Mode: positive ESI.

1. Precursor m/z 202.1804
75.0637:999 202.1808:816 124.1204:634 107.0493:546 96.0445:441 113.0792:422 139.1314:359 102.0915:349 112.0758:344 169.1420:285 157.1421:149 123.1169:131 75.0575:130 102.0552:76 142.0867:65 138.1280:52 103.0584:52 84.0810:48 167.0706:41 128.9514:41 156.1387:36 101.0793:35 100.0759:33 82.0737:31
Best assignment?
The ion is C11H24NO2+. This scan alone may not settle the call. Retention time: 0.7 min.

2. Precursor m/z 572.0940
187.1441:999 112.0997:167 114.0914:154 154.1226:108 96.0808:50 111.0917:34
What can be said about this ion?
By mass alone: 154.1226 C9H16NO+, 114.0914 C6H12NO+, 96.0808 C6H10N+. Retention time: 0.9 min.

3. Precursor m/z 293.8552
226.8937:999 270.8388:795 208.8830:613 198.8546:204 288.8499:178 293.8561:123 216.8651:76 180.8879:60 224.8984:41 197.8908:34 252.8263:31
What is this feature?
Reads as inorganic or metal-containing ion. Retention time: 1.2 min.

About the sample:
Organism or sample type: Marinobacter
Acquired on: Q Exactive
Preparation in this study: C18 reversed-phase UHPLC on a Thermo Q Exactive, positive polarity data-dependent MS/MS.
Treatment: iron 3 mM
Title: Bacterial inhibitory zone exp 20190118
